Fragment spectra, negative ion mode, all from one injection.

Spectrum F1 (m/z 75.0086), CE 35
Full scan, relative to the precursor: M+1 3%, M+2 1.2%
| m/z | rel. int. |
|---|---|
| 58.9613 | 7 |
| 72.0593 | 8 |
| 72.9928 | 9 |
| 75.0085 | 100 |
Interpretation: Ion formula C2H3O3-; adduct and structure open. This scan alone may not settle the call. Retention 3.0 min.

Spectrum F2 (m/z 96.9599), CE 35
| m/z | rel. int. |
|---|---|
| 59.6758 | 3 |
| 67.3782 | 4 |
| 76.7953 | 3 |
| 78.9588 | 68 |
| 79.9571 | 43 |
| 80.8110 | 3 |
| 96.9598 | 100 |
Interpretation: Reads as inorganic or metal-containing ion. This scan alone may not settle the call. Retention 3.0 min.

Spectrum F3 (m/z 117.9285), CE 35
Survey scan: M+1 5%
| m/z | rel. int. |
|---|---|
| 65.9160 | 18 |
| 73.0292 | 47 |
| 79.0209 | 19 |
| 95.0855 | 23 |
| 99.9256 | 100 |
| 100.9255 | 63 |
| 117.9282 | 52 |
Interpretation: Reads as inorganic or metal-containing ion. Retention 3.0 min.

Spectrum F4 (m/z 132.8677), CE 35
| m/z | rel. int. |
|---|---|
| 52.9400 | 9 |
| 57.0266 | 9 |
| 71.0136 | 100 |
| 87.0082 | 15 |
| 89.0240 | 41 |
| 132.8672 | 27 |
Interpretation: No formula scored well. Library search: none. The spectrum may be mixed. Retention 3.0 min.

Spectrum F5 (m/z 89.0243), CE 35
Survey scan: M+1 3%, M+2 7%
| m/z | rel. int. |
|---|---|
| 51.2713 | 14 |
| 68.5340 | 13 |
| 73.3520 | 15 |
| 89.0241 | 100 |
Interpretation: Ion formula C3H5O3-; adduct and structure open. May be an in-source fragment. Retention 3.0 min.

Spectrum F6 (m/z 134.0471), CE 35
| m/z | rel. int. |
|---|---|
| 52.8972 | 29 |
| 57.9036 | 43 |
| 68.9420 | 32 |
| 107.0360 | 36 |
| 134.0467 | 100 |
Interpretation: Tentative composition C5H4N5-. This scan alone may not settle the call. Retention 3.1 min.

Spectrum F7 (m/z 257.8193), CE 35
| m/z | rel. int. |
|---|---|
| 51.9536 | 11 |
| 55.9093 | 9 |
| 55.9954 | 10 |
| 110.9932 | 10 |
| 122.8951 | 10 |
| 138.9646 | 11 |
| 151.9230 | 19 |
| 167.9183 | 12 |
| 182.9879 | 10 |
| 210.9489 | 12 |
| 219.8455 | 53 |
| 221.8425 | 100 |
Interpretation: Reads as inorganic or metal-containing ion. The spectrum may be mixed. Retention 3.0 min.

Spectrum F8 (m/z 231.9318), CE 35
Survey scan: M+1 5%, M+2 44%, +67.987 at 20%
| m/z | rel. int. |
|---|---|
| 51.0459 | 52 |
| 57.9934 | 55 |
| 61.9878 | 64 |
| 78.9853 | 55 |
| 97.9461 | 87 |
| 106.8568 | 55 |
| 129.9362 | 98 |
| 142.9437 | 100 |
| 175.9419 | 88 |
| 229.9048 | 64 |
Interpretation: Reads as inorganic or metal-containing ion. Retention 3.0 min.

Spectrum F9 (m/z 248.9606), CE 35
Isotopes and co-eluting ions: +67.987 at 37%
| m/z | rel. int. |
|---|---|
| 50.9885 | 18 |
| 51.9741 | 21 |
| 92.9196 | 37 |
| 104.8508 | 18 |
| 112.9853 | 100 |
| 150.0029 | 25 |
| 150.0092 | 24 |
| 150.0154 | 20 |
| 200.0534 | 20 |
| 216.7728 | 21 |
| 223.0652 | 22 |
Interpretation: Reads as inorganic or metal-containing ion. This scan alone may not settle the call. Retention 3.1 min.

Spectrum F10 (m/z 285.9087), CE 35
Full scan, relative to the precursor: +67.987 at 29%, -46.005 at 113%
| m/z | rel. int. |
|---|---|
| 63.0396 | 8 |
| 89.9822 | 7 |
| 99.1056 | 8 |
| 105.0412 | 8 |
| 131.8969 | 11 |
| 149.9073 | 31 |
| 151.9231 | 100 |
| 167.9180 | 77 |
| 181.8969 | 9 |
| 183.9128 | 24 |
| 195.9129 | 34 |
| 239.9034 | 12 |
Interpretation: Reads as inorganic or metal-containing ion. Retention 3.0 min.

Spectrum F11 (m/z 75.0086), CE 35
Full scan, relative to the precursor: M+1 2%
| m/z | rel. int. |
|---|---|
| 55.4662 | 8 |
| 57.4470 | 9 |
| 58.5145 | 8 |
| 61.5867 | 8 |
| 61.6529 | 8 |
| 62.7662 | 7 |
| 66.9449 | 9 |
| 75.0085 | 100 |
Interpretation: Tentative composition C2H3O3-. This scan alone may not settle the call. Retention 3.1 min.

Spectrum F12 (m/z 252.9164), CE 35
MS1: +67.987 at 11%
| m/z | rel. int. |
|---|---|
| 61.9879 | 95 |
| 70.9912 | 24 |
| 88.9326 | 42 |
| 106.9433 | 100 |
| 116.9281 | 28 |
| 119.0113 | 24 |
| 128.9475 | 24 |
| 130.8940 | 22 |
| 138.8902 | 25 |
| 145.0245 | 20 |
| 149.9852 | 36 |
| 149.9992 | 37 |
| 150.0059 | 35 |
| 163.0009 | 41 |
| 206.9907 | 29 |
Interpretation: Reads as inorganic or metal-containing ion. This scan alone may not settle the call. Retention 3.0 min.

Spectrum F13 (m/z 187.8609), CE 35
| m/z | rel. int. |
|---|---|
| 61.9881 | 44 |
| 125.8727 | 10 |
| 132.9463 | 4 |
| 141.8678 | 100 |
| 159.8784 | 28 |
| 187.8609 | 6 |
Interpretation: Reads as inorganic or metal-containing ion. This scan alone may not settle the call. Retention 3.0 min.

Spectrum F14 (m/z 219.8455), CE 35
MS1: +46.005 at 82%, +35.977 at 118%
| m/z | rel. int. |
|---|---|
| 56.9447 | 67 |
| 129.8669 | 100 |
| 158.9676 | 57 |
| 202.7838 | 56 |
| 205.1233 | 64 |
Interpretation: Reads as inorganic or metal-containing ion. Retention 3.1 min.

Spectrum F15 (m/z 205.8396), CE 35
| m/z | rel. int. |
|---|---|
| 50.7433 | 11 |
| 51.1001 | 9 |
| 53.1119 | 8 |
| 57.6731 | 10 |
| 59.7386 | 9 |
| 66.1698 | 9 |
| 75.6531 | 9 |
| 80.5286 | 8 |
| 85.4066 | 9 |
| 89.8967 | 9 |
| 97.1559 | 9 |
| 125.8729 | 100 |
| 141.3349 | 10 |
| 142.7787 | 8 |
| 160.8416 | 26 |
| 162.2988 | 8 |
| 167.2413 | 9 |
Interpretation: Reads as inorganic or metal-containing ion. This scan alone may not settle the call. Retention 3.0 min.

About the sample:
Species: Vibrio cholerae
Acquired on: Thermo Fusion Orbitrap
Genotype: wild type
Strain: N16961 background
Material: bacterial cells
Method: rp neg
Sample metadata: sample source: Bacterial origin
Title: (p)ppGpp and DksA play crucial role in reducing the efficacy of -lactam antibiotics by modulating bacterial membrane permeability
